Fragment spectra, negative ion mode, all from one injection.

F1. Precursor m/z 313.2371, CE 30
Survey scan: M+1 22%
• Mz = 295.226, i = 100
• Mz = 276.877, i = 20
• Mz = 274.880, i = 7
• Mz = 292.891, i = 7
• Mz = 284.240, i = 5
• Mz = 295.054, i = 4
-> Composition C18H33O4-; not identified further. Class: Fatty Acyls. Estimated probability 0.97. It comes off at 0.9 min.
Peaks: 295.226 C18H31O3- (loss of H2O)

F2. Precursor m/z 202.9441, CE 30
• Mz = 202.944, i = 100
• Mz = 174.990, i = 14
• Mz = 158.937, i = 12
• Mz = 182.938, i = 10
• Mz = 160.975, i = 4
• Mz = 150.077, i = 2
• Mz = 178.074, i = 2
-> Likely inorganic or metal-containing ion. Estimated probability 0.80. It comes off at 0.9 min.

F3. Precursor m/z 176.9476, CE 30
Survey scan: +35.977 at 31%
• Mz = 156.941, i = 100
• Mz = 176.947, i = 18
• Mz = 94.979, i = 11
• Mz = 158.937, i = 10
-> Precursor loses H2O to 158.937, HF to 156.941. It comes off at 0.9 min.

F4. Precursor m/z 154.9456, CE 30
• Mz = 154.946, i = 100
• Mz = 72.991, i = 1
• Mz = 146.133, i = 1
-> Tentative composition C7HCl2-. Possibly formed in the source. It comes off at 0.9 min.

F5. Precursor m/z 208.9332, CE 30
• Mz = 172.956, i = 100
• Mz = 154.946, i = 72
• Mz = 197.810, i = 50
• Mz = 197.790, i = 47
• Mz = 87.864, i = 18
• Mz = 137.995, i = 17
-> Likely inorganic or metal-containing ion. Estimated probability 0.80. It comes off at 1.0 min.

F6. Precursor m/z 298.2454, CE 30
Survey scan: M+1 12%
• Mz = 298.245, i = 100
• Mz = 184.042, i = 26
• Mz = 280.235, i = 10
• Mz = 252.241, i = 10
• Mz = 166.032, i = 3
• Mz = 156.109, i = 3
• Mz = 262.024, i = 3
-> Tentative composition C18H33O3-. The selected precursor is its M+1 isotope peak. It comes off at 1.0 min.

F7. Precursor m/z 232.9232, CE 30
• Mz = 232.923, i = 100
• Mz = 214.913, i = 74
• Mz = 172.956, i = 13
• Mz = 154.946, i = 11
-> Likely inorganic or metal-containing ion. Estimated probability 0.80. It comes off at 1.0 min.

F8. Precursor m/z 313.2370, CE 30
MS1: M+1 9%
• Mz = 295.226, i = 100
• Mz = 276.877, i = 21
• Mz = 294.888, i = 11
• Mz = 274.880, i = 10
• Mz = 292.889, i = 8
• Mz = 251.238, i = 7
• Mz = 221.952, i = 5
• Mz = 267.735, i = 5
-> Composition C18H33O4-; not identified further. Class: Fatty Acyls. Estimated probability 0.97. It comes off at 1.0 min.
Peaks: 251.238 C17H31O- (loss of CH2O3) | 295.226 C18H31O3- (loss of H2O)

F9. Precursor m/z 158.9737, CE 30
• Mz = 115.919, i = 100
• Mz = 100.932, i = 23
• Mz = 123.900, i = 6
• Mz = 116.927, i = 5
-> Likely inorganic or metal-containing ion. Estimated probability 0.80. It comes off at 1.0 min.

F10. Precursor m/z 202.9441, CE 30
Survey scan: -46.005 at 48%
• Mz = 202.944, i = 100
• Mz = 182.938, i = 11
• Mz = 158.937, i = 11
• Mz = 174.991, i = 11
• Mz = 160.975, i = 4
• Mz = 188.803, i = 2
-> Likely inorganic or metal-containing ion. Estimated probability 0.80. It comes off at 1.0 min.

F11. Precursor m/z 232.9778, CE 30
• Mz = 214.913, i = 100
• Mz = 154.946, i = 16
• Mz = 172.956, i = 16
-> Likely inorganic or metal-containing ion. Estimated probability 0.80. The spectrum may be mixed. It comes off at 1.0 min.

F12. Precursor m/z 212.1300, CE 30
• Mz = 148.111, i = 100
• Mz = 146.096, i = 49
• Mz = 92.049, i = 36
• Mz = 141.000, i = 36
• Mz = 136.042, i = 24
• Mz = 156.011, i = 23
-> Ranked ion formulas (unconfirmed): C11H18NO3-, score 0.44. The spectrum may be mixed. It comes off at 1.0 min.

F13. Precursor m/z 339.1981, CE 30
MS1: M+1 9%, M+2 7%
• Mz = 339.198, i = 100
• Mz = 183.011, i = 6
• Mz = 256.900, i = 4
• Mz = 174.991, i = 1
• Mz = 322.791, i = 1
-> Tentative composition C19H31O3S-. A better scan would help confirm this. It comes off at 1.0 min.

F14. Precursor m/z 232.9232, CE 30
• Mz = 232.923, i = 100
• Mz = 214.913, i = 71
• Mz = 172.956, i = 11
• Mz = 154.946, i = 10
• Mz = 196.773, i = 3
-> Likely inorganic or metal-containing ion. Estimated probability 0.80. It comes off at 1.0 min.

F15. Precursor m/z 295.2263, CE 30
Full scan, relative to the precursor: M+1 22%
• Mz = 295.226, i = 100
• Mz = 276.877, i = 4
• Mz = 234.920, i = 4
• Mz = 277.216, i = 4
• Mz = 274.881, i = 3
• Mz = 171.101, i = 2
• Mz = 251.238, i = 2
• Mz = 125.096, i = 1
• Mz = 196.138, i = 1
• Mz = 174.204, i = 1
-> Composition C18H31O3-; not identified further. Possibly formed in the source. It comes off at 1.0 min.

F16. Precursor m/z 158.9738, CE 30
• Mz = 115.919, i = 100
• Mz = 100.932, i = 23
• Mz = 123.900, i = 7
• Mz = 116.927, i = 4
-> Likely inorganic or metal-containing ion. Estimated probability 0.80. It comes off at 1.0 min.

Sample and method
Source: Homo sapiens
Instrument: Thermo Q Exactive Plus Orbitrap
Material: jejunum lumen supernatant
Method: CSH, negative mode
Time: time point 8
Sample metadata: factor: Time point 8
Study: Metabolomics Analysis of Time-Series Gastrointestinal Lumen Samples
